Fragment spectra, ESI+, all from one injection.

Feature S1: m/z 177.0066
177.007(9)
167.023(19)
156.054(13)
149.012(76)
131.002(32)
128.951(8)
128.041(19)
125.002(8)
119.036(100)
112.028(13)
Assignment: Likely metal adduct ion. This scan alone may not settle the call. Estimated probability 0.82. Retention 1.5 min.

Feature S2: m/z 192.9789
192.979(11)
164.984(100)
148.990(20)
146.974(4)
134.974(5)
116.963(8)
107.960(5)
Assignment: Likely inorganic or metal-containing ion. Estimated probability 0.80. Retention 1.4 min.

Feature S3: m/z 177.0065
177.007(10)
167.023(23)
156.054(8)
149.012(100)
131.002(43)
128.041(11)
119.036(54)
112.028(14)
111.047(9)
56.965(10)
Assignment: Likely metal adduct ion. This scan alone may not settle the call. Estimated probability 0.82. Retention 1.3 min.

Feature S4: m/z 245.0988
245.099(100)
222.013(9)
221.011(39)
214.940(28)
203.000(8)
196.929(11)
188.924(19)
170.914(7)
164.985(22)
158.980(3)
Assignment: Best ion formula, uncertain: C9H18NaO6+. This ion alone may not settle the call. Retention 1.3 min.

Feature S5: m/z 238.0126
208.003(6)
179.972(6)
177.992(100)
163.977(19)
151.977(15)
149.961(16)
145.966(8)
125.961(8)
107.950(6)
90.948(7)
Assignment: Likely inorganic or metal-containing ion. Estimated probability 0.80. Retention 1.4 min.

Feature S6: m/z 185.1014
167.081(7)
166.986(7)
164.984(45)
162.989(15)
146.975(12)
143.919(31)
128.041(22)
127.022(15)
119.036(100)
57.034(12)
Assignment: Best ion formula, uncertain: C6H17O6+. This ion alone may not settle the call. Some main peaks are unassigned, so the spectrum may be mixed. Retention 1.4 min.

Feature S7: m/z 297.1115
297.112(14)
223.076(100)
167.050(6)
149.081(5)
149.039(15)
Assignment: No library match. Tentative formulas, best first: C18H17O4+, score 0.79. Under C18H17O4+: fragment formulas: 223.076 C15H11O2+, 167.050 C12H7O+. Retention 1.5 min.

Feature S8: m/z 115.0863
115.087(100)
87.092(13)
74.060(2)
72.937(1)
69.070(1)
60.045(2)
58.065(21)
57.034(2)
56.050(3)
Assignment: [M+H]+ of C5H10N2O; best candidate, uncertain: 1,3-Dimethyl-2-imidazolidinone, CN1CCN(C)C1=O. Estimated probability 0.67. Retention 1.3 min.
Structure candidates for C5H10N2O [M+H]+, most likely first: 1,3-Dimethyl-2-imidazolidinone, CN1CCN(C)C1=O: 0.67 | 1-methylpiperazin-2-one, CN1CCNCC1=O: 0.07 | not listed: 0.26
Peak assignments: 115.087 = precursor | 87.092 = C4H11N2+ | 74.060 = C3H8NO+ | 60.045 = C2H6NO+ | 58.065 = C3H8N+ | 57.034 = C3H5O+ | 56.050 = C3H6N+

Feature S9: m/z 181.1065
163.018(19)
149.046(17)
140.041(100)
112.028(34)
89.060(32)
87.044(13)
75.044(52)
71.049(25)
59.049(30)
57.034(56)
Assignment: Likely formula C7H16O5 ([M+H]+, ion C7H17O5+). Estimated probability 0.92. Retention 1.4 min.
Structure candidates for C7H16O5 [M+H]+, most likely first: 3-(2-hydroxy-3-methoxypropoxy)propane-1,2-diol, COCC(O)COCC(O)CO: 0.11 | 3-[(2S)-3-hydroxy-2-methoxypropoxy]propane-1,2-diol, COC(CO)COCC(O)CO: 0.08 | COCC(CO)OC(CO)CO (in silico): 0.03 | not listed: 0.78
Peak assignments: 89.060 = C4H9O2+ | 87.044 = C4H7O2+ | 75.044 = C3H7O2+ | 71.049 = C4H7O+ | 59.049 = C3H7O+ | 57.034 = C3H5O+

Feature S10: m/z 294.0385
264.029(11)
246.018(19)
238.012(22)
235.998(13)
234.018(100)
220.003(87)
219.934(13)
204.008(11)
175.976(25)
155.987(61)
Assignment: Likely iron adduct ion: FeC9H18O7+. This scan alone may not settle the call. Estimated probability 0.81. Retention 1.5 min.

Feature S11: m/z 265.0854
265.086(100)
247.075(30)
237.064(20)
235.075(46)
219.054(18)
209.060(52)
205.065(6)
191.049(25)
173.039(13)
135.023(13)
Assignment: Likely calcium adduct ion: CaC12H16N3Na+. This scan alone may not settle the call. Estimated probability 0.73. Retention 1.3 min.

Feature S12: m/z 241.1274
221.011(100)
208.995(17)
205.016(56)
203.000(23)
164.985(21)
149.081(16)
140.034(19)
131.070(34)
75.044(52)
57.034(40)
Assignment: Likely formula C9H20O7 ([M+H]+, ion C9H21O7+). Some main peaks are unassigned, so the spectrum may be mixed. Retention 1.4 min.

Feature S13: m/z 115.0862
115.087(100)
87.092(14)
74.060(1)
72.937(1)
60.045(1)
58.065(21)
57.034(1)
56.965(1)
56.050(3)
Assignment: [M+H]+ of C5H10N2O; best candidate, uncertain: 1,3-Dimethyl-2-imidazolidinone, CN1CCN(C)C1=O. Estimated probability 0.67. Retention 1.4 min.
Structure candidates for C5H10N2O [M+H]+, most likely first: 1,3-Dimethyl-2-imidazolidinone, CN1CCN(C)C1=O: 0.67 | 1-methylpiperazin-2-one, CN1CCNCC1=O: 0.07 | not listed: 0.26
Peak assignments: 115.087 = precursor | 87.092 = C4H11N2+ | 74.060 = C3H8NO+ | 60.045 = C2H6NO+ | 58.065 = C3H8N+ | 57.034 = C3H5O+ | 56.050 = C3H6N+

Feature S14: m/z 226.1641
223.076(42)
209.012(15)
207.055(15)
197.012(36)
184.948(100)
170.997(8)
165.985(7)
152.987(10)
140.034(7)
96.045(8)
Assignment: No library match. No confident formula. Retention 1.3 min.

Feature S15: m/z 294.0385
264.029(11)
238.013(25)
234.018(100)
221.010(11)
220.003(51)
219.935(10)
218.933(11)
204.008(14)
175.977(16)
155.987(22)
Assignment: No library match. No confident formula. Mass differences fit CH2O to 264.029, C2H4O2 to 234.018. Retention 1.3 min.

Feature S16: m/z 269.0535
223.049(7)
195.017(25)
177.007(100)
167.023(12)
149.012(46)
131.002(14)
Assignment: Likely metal adduct ion. Estimated probability 0.77. Retention 1.3 min.

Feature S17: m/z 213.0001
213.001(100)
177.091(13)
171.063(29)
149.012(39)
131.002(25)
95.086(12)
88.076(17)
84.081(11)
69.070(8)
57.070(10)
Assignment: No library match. No confident formula. Retention 1.3 min.

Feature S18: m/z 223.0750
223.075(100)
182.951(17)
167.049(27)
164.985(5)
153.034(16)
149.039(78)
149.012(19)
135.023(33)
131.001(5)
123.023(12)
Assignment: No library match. Tentative formulas, best first: C15H11O2+, score 0.87. Retention 1.3 min.

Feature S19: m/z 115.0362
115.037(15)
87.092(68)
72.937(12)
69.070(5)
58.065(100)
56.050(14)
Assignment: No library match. No confident formula. Retention 1.3 min.

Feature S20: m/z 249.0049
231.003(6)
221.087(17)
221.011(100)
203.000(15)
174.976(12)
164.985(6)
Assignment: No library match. Tentative formulas, best first: C8H9O7S+, score 0.11. Mass differences fit CO to 221.011, CH2O2 to 203.000. Retention 1.4 min.

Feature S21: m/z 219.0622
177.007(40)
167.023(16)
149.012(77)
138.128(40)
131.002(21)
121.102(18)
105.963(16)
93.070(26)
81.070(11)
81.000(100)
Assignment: Best ion formula, uncertain: C10H12NaO4+. This ion alone may not settle the call. Some main peaks are unassigned, so the spectrum may be mixed. Retention 1.4 min.

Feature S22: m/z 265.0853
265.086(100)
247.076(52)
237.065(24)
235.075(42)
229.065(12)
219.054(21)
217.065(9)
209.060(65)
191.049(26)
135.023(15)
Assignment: Likely calcium adduct ion: CaC12H16N3Na+. This scan alone may not settle the call. Estimated probability 0.73. Retention 1.4 min.

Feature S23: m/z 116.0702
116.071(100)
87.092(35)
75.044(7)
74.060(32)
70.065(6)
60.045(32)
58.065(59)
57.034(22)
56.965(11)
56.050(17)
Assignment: Likely formula C5H9NO2 ([M+H]+, ion C5H10NO2+). Estimated probability 0.84. Retention 1.4 min.
Peak assignments: 116.071 = precursor | 75.044 = C3H7O2+ | 74.060 = C3H8NO+ | 70.065 = C4H8N+ | 60.045 = C2H6NO+ | 58.065 = C3H8N+ | 57.034 = C3H5O+ | 56.050 = C3H6N+

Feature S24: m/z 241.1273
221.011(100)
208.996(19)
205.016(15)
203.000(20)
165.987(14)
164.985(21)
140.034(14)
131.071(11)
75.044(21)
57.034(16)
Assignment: Likely formula C9H20O7 ([M+H]+, ion C9H21O7+). Some main peaks are unassigned, so the spectrum may be mixed. Retention 1.4 min.

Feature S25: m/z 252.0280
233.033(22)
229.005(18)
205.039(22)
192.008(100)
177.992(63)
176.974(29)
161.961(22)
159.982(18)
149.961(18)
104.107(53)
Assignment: Likely iron adduct ion: FeC7H16O6+. Estimated probability 0.90. Retention 1.4 min.

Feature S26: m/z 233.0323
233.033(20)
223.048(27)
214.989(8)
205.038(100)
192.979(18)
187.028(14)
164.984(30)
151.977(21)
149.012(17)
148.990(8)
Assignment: Likely iron adduct ion: FeC5H13N4O3+. Estimated probability 0.80. Retention 1.4 min.

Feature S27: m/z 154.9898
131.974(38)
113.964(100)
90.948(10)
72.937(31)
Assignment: Likely inorganic or metal-containing ion. Estimated probability 0.80. Retention 1.5 min.

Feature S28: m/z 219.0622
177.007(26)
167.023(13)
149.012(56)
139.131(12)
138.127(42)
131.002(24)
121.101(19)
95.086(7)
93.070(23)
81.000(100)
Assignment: Best ion formula, uncertain: C10H12NaO4+. This ion alone may not settle the call. Some main peaks are unassigned, so the spectrum may be mixed. Retention 1.3 min.

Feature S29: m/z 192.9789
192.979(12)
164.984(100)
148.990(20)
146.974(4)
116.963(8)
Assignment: Likely inorganic or metal-containing ion. Estimated probability 0.80. Retention 1.3 min.

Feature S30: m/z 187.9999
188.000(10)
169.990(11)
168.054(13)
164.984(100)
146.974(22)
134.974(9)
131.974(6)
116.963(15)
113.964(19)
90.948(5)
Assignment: Likely inorganic or metal-containing ion. Estimated probability 0.80. Retention 1.3 min.

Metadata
Source: Elephas maximus
Mass spectrometer: Q Exactive
Preparation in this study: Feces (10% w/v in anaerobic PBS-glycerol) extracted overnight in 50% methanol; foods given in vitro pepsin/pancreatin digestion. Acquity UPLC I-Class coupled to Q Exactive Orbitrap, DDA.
Method: LC-MS/MS, Q Exactive, DDA
Material: feces
Extract: 50% methanol
Dataset: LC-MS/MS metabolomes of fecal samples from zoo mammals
